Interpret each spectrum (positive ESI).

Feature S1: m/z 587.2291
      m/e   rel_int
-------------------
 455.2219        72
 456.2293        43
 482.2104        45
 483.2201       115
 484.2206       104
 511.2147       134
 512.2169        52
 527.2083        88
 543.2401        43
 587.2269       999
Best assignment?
Ion formula probably C35H31N4O5+. This scan alone may not settle the call. Confidence 0.73. Elutes at 1052 s.
Possible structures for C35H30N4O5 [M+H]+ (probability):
- C=CC1=C(C)c2cc3[nH]c(c(C=CC(=O)O)c3C)c3c4nc(cc5[nH]c(cc1n2)c(C)c5C=C)C(C)=C4C(=O)C3C(=O)OC 0.27
- not listed 0.73
Peaks:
- 456.2293 = C31H28N4+•
- 482.2104 = C34H28NO2+
- 483.2201 = C32H27N4O+
- 511.2147 = C33H27N4O2+
- 527.2083 = C33H27N4O3+
- 543.2401 = C34H31N4O3+
- 587.2269 = C35H31N4O5+ precursor

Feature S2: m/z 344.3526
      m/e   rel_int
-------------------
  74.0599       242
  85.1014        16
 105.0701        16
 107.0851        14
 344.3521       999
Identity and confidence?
Ion formula probably C21H46NO2+. Confidence 0.73. Elutes at 1053 s.
Peaks:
- 74.0599 = C3H8NO+
- 85.1014 = C6H13+
- 107.0851 = C8H11+
- 344.3521 = C21H46NO2+ precursor

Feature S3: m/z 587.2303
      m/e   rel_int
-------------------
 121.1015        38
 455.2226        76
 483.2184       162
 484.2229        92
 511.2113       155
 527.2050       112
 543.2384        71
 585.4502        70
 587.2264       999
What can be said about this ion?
Ion formula probably C35H31N4O5+. This scan alone may not settle the call. Confidence 0.72. Elutes at 1054 s.
Possible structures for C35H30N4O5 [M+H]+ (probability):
- C=CC1=C(C)c2cc3[nH]c(c(C=CC(=O)O)c3C)c3c4nc(cc5[nH]c(cc1n2)c(C)c5C=C)C(C)=C4C(=O)C3C(=O)OC 0.27
- not listed 0.73
Peaks:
- 121.1015 = C9H13+
- 511.2113 = C33H27N4O2+
- 527.2050 = C33H27N4O3+
- 543.2384 = C34H31N4O3+
- 587.2264 = C35H31N4O5+ precursor

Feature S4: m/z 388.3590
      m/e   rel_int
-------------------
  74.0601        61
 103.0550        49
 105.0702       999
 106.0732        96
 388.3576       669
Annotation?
Ion formula probably C26H46NO+. Confidence 0.79. Elutes at 1055 s.
Peaks:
- 74.0601 = C3H8NO+
- 103.0550 = C8H7+
- 105.0702 = C8H9+
- 388.3576 = C26H46NO+ precursor

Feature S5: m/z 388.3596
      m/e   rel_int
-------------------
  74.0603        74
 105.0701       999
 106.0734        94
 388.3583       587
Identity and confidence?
Ion formula probably C26H46NO+. Confidence 0.79. Elutes at 1056 s.
Peaks:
- 74.0603 = C3H8NO+
- 105.0701 = C8H9+
- 388.3583 = C26H46NO+ precursor

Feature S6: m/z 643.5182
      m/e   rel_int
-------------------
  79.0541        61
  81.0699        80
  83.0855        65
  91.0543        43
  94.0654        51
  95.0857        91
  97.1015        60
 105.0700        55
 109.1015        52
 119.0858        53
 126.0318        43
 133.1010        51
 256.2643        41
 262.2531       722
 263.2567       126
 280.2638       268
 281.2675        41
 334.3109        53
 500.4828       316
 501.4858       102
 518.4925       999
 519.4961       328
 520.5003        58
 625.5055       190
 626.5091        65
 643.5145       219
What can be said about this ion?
Likely formula C36H71N2O5P ([M+H]+, ion C36H72N2O5P+). Confidence 0.70. Elutes at 1061 s.
Possible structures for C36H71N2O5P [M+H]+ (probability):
- CCCCCCCCCC=CCCC=CC(O)C(COP(=O)(O)CCN)NC(=O)CCCCCCCCCCCCCCC 0.57
- not listed 0.43
Peaks:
- 79.0541 = C6H7+
- 81.0699 = C6H9+
- 83.0855 = C6H11+
- 91.0543 = C7H7+
- 94.0654 = C6H8N+
- 95.0857 = C7H11+
- 97.1015 = C7H13+
- 105.0700 = C8H9+
- 109.1015 = C8H13+
- 119.0858 = C9H11+
- 126.0318 = C2H9NO3P+
- 133.1010 = C10H13+
- 256.2643 = C16H34NO+
- 262.2531 = C18H32N+
- 280.2638 = C18H34NO+
- 334.3109 = C22H40NO+
- 500.4828 = C34H62NO+
- 518.4925 = C34H64NO2+
- 625.5055 = C36H70N2O4P+
- 643.5145 = C36H72N2O5P+ precursor

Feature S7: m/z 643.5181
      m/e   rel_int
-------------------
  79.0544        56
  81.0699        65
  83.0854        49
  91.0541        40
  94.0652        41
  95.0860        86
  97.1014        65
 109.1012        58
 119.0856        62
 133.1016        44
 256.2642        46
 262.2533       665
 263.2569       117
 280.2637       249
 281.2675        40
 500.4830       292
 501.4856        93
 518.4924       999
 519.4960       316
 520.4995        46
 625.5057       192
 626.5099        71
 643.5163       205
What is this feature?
Likely formula C36H71N2O5P ([M+H]+, ion C36H72N2O5P+). Confidence 0.70. Elutes at 1063 s.
Possible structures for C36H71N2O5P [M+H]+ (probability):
- CCCCCCCCCC=CCCC=CC(O)C(COP(=O)(O)CCN)NC(=O)CCCCCCCCCCCCCCC 0.57
- not listed 0.43
Peaks:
- 79.0544 = C6H7+
- 81.0699 = C6H9+
- 83.0854 = C6H11+
- 91.0541 = C7H7+
- 94.0652 = C6H8N+
- 95.0860 = C7H11+
- 97.1014 = C7H13+
- 109.1012 = C8H13+
- 119.0856 = C9H11+
- 133.1016 = C10H13+
- 256.2642 = C16H34NO+
- 262.2533 = C18H32N+
- 280.2637 = C18H34NO+
- 500.4830 = C34H62NO+
- 518.4924 = C34H64NO2+
- 625.5057 = C36H70N2O4P+
- 643.5163 = C36H72N2O5P+ precursor

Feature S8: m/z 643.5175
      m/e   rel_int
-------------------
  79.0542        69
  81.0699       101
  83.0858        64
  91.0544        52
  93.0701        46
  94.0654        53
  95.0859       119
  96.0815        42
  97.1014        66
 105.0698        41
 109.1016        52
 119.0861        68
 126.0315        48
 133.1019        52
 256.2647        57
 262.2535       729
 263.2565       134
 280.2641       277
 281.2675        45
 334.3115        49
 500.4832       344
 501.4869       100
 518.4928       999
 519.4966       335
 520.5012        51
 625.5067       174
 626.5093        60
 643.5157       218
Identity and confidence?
Likely formula C36H71N2O5P ([M+H]+, ion C36H72N2O5P+). Confidence 0.70. Elutes at 1076 s.
Possible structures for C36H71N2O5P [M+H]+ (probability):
- CCCCCCCCCC=CCCC=CC(O)C(COP(=O)(O)CCN)NC(=O)CCCCCCCCCCCCCCC 0.57
- not listed 0.43
Peaks:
- 79.0542 = C6H7+
- 81.0699 = C6H9+
- 83.0858 = C6H11+
- 91.0544 = C7H7+
- 93.0701 = C7H9+
- 94.0654 = C6H8N+
- 95.0859 = C7H11+
- 96.0815 = C6H10N+
- 97.1014 = C7H13+
- 105.0698 = C8H9+
- 109.1016 = C8H13+
- 119.0861 = C9H11+
- 126.0315 = C2H9NO3P+
- 133.1019 = C10H13+
- 256.2647 = C16H34NO+
- 262.2535 = C18H32N+
- 280.2641 = C18H34NO+
- 334.3115 = C22H40NO+
- 500.4832 = C34H62NO+
- 518.4928 = C34H64NO2+
- 625.5067 = C36H70N2O4P+
- 643.5157 = C36H72N2O5P+ precursor

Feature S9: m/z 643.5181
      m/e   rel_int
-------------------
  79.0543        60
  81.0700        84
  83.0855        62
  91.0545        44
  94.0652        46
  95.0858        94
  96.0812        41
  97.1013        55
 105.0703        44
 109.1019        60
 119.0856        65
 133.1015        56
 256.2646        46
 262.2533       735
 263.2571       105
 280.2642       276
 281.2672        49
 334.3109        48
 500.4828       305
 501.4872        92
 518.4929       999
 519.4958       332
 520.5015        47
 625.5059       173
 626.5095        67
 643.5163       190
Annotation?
Likely formula C36H71N2O5P ([M+H]+, ion C36H72N2O5P+). Confidence 0.70. Elutes at 1077 s.
Possible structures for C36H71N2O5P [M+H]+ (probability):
- CCCCCCCCCC=CCCC=CC(O)C(COP(=O)(O)CCN)NC(=O)CCCCCCCCCCCCCCC 0.57
- not listed 0.43
Peaks:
- 79.0543 = C6H7+
- 81.0700 = C6H9+
- 83.0855 = C6H11+
- 91.0545 = C7H7+
- 94.0652 = C6H8N+
- 95.0858 = C7H11+
- 96.0812 = C6H10N+
- 97.1013 = C7H13+
- 105.0703 = C8H9+
- 109.1019 = C8H13+
- 119.0856 = C9H11+
- 133.1015 = C10H13+
- 256.2646 = C16H34NO+
- 262.2533 = C18H32N+
- 280.2642 = C18H34NO+
- 334.3109 = C22H40NO+
- 500.4828 = C34H62NO+
- 518.4929 = C34H64NO2+
- 625.5059 = C36H70N2O4P+
- 643.5163 = C36H72N2O5P+ precursor

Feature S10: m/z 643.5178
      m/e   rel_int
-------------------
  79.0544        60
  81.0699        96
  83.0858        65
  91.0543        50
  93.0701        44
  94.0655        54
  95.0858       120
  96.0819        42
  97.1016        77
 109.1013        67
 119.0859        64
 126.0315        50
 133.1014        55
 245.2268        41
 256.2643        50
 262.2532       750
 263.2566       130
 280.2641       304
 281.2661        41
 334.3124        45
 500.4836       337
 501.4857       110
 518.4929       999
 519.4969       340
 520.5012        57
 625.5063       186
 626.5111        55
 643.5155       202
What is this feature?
Likely formula C36H71N2O5P ([M+H]+, ion C36H72N2O5P+). Confidence 0.70. Elutes at 1079 s.
Possible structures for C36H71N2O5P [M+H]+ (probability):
- CCCCCCCCCC=CCCC=CC(O)C(COP(=O)(O)CCN)NC(=O)CCCCCCCCCCCCCCC 0.57
- not listed 0.43
Peaks:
- 79.0544 = C6H7+
- 81.0699 = C6H9+
- 83.0858 = C6H11+
- 91.0543 = C7H7+
- 93.0701 = C7H9+
- 94.0655 = C6H8N+
- 95.0858 = C7H11+
- 97.1016 = C7H13+
- 109.1013 = C8H13+
- 119.0859 = C9H11+
- 126.0315 = C2H9NO3P+
- 133.1014 = C10H13+
- 245.2268 = C18H29+
- 256.2643 = C16H34NO+
- 262.2532 = C18H32N+
- 280.2641 = C18H34NO+
- 500.4836 = C34H62NO+
- 518.4929 = C34H64NO2+
- 625.5063 = C36H70N2O4P+
- 643.5155 = C36H72N2O5P+ precursor

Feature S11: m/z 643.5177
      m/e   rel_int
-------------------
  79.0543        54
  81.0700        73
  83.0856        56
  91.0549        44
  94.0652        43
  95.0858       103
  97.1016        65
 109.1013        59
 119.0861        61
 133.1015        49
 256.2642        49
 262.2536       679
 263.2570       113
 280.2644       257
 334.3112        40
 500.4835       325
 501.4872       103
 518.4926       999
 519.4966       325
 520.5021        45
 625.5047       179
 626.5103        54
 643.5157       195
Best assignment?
Likely formula C36H71N2O5P ([M+H]+, ion C36H72N2O5P+). Confidence 0.70. Elutes at 1091 s.
Possible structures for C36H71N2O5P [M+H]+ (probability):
- CCCCCCCCCC=CCCC=CC(O)C(COP(=O)(O)CCN)NC(=O)CCCCCCCCCCCCCCC 0.57
- not listed 0.43
Peaks:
- 79.0543 = C6H7+
- 81.0700 = C6H9+
- 83.0856 = C6H11+
- 91.0549 = C7H7+
- 94.0652 = C6H8N+
- 95.0858 = C7H11+
- 97.1016 = C7H13+
- 109.1013 = C8H13+
- 119.0861 = C9H11+
- 133.1015 = C10H13+
- 256.2642 = C16H34NO+
- 262.2536 = C18H32N+
- 280.2644 = C18H34NO+
- 334.3112 = C22H40NO+
- 500.4835 = C34H62NO+
- 518.4926 = C34H64NO2+
- 625.5047 = C36H70N2O4P+
- 643.5157 = C36H72N2O5P+ precursor

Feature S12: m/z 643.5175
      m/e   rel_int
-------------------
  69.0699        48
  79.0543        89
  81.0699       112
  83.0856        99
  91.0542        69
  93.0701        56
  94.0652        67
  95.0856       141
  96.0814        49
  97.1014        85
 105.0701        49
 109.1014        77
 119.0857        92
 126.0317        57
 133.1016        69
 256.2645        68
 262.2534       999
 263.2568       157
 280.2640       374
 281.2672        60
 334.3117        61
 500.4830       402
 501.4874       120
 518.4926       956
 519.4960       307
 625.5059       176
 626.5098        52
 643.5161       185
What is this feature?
Likely formula C36H71N2O5P ([M+H]+, ion C36H72N2O5P+). Confidence 0.70. Elutes at 1092 s.
Possible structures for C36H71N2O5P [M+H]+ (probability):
- CCCCCCCCCC=CCCC=CC(O)C(COP(=O)(O)CCN)NC(=O)CCCCCCCCCCCCCCC 0.57
- not listed 0.43
Peaks:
- 69.0699 = C5H9+
- 79.0543 = C6H7+
- 81.0699 = C6H9+
- 83.0856 = C6H11+
- 91.0542 = C7H7+
- 93.0701 = C7H9+
- 94.0652 = C6H8N+
- 95.0856 = C7H11+
- 96.0814 = C6H10N+
- 97.1014 = C7H13+
- 105.0701 = C8H9+
- 109.1014 = C8H13+
- 119.0857 = C9H11+
- 126.0317 = C2H9NO3P+
- 133.1016 = C10H13+
- 256.2645 = C16H34NO+
- 262.2534 = C18H32N+
- 280.2640 = C18H34NO+
- 334.3117 = C22H40NO+
- 500.4830 = C34H62NO+
- 518.4926 = C34H64NO2+
- 625.5059 = C36H70N2O4P+
- 643.5161 = C36H72N2O5P+ precursor

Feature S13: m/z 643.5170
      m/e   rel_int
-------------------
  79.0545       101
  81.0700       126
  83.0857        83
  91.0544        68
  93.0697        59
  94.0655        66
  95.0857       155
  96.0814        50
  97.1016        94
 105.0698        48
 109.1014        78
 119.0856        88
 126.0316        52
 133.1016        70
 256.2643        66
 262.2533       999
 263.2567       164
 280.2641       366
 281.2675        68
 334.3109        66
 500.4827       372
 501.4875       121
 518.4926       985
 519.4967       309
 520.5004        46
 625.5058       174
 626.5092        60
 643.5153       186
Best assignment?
Likely formula C36H71N2O5P ([M+H]+, ion C36H72N2O5P+). Confidence 0.70. Elutes at 1094 s.
Possible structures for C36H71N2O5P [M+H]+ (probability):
- CCCCCCCCCC=CCCC=CC(O)C(COP(=O)(O)CCN)NC(=O)CCCCCCCCCCCCCCC 0.57
- not listed 0.43
Peaks:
- 79.0545 = C6H7+
- 81.0700 = C6H9+
- 83.0857 = C6H11+
- 91.0544 = C7H7+
- 93.0697 = C7H9+
- 94.0655 = C6H8N+
- 95.0857 = C7H11+
- 96.0814 = C6H10N+
- 97.1016 = C7H13+
- 105.0698 = C8H9+
- 109.1014 = C8H13+
- 119.0856 = C9H11+
- 126.0316 = C2H9NO3P+
- 133.1016 = C10H13+
- 256.2643 = C16H34NO+
- 262.2533 = C18H32N+
- 280.2641 = C18H34NO+
- 334.3109 = C22H40NO+
- 500.4827 = C34H62NO+
- 518.4926 = C34H64NO2+
- 625.5058 = C36H70N2O4P+
- 643.5153 = C36H72N2O5P+ precursor

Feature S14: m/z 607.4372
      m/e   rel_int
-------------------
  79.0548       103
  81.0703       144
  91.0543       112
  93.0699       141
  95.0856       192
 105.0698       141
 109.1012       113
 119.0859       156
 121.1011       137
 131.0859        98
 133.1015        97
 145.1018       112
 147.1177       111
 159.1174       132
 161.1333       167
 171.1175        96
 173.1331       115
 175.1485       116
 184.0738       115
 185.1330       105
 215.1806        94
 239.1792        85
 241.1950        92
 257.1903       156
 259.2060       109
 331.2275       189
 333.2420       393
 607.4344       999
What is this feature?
Ion formula probably C39H59O5+. Elutes at 1095 s.
Peaks:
- 79.0548 = C6H7+
- 81.0703 = C6H9+
- 91.0543 = C7H7+
- 93.0699 = C7H9+
- 95.0856 = C7H11+
- 105.0698 = C8H9+
- 109.1012 = C8H13+
- 119.0859 = C9H11+
- 121.1011 = C9H13+
- 131.0859 = C10H11+
- 133.1015 = C10H13+
- 145.1018 = C11H13+
- 147.1177 = C11H15+
- 159.1174 = C12H15+
- 161.1333 = C12H17+
- 171.1175 = C13H15+
- 173.1331 = C13H17+
- 175.1485 = C13H19+
- 185.1330 = C14H17+
- 215.1806 = C16H23+
- 239.1792 = C18H23+
- 241.1950 = C18H25+
- 257.1903 = C18H25O+
- 259.2060 = C18H27O+
- 331.2275 = C21H31O3+
- 333.2420 = C21H33O3+
- 607.4344 = C39H59O5+ precursor

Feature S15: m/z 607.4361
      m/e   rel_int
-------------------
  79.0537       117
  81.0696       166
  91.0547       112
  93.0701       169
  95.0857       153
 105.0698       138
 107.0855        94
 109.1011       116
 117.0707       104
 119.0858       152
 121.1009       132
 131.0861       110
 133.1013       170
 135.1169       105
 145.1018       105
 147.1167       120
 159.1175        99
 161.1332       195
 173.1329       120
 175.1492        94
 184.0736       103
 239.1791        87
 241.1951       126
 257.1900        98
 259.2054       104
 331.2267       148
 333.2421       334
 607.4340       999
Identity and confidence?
Formula candidates: C39H59O5+ (score 0.62, explains 100%). The first would be C39H58O5 as [M+H]+. Assuming C39H59O5+: assigned ions: 333.2421 C21H33O3+, 331.2267 C21H31O3+, 259.2054 C18H27O+, 257.1900 C18H25O+, 241.1951 C18H25+, 239.1791 C18H23+, 173.1329 C13H17+, 161.1332 C12H17+, 159.1175 C12H15+, 147.1167 C11H15+, 145.1018 C11H13+, 135.1169 C10H15+, 133.1013 C10H13+, 131.0861 C10H11+, 121.1009 C9H13+, 119.0858 C9H11+, 117.0707 C9H9+, 109.1011 C8H13+, 107.0855 C8H11+, 105.0698 C8H9+, 95.0857 C7H11+, 93.0701 C7H9+, 91.0547 C7H7+, 81.0696 C6H9+, 79.0537 C6H7+. Elutes at 1096 s.

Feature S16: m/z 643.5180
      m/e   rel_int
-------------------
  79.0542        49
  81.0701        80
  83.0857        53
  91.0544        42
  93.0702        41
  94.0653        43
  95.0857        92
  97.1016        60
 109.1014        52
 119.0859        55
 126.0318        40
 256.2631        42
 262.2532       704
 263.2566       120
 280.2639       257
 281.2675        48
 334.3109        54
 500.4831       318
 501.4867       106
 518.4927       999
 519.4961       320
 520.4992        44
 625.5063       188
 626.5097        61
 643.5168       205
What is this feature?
Likely formula C36H71N2O5P ([M+H]+, ion C36H72N2O5P+). Confidence 0.70. Elutes at 1106 s.
Possible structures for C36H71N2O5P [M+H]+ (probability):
- CCCCCCCCCC=CCCC=CC(O)C(COP(=O)(O)CCN)NC(=O)CCCCCCCCCCCCCCC 0.57
- not listed 0.43
Peaks:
- 79.0542 = C6H7+
- 81.0701 = C6H9+
- 83.0857 = C6H11+
- 91.0544 = C7H7+
- 93.0702 = C7H9+
- 94.0653 = C6H8N+
- 95.0857 = C7H11+
- 97.1016 = C7H13+
- 109.1014 = C8H13+
- 119.0859 = C9H11+
- 126.0318 = C2H9NO3P+
- 256.2631 = C16H34NO+
- 262.2532 = C18H32N+
- 280.2639 = C18H34NO+
- 334.3109 = C22H40NO+
- 500.4831 = C34H62NO+
- 518.4927 = C34H64NO2+
- 625.5063 = C36H70N2O4P+
- 643.5168 = C36H72N2O5P+ precursor

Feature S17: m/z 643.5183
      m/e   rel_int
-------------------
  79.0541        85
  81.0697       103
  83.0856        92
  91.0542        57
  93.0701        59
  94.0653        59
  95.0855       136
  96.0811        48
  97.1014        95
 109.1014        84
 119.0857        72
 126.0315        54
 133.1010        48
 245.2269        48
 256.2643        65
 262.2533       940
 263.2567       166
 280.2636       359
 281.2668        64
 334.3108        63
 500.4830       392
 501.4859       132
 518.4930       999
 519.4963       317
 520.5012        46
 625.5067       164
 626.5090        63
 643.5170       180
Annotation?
Likely formula C36H71N2O5P ([M+H]+, ion C36H72N2O5P+). Confidence 0.70. Elutes at 1108 s.
Possible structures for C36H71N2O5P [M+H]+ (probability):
- CCCCCCCCCC=CCCC=CC(O)C(COP(=O)(O)CCN)NC(=O)CCCCCCCCCCCCCCC 0.57
- not listed 0.43
Peaks:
- 79.0541 = C6H7+
- 81.0697 = C6H9+
- 83.0856 = C6H11+
- 91.0542 = C7H7+
- 93.0701 = C7H9+
- 94.0653 = C6H8N+
- 95.0855 = C7H11+
- 96.0811 = C6H10N+
- 97.1014 = C7H13+
- 109.1014 = C8H13+
- 119.0857 = C9H11+
- 126.0315 = C2H9NO3P+
- 133.1010 = C10H13+
- 245.2269 = C18H29+
- 256.2643 = C16H34NO+
- 262.2533 = C18H32N+
- 280.2636 = C18H34NO+
- 334.3108 = C22H40NO+
- 500.4830 = C34H62NO+
- 518.4930 = C34H64NO2+
- 625.5067 = C36H70N2O4P+
- 643.5170 = C36H72N2O5P+ precursor

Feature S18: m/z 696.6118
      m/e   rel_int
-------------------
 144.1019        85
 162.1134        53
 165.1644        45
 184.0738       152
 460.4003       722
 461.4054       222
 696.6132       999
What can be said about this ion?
Formula candidates: C42H82NO6+ (score 0.76, explains 91%). Assuming C42H82NO6+: peaks explained: 460.4003 C26H54NO5+, 165.1644 C12H21+, 162.1134 C7H16NO3+. Elutes at 1117 s.

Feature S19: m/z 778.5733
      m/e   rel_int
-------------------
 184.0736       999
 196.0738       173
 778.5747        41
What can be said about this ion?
Ion formula probably C45H81NO7P+. Confidence 0.77. Elutes at 1118 s.
Peaks:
- 196.0738 = C6H15NO4P+
- 778.5747 = C45H81NO7P+ precursor

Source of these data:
Organism or sample type: Orbicella faveolata
Instrument: impact II
Preparation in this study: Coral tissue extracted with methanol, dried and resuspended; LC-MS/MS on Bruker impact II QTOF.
Treatment: epoxy
Material: coral tissue extract
Health: healthy (SCTLD absent)
Setting: ECA
Time: Winter
Title: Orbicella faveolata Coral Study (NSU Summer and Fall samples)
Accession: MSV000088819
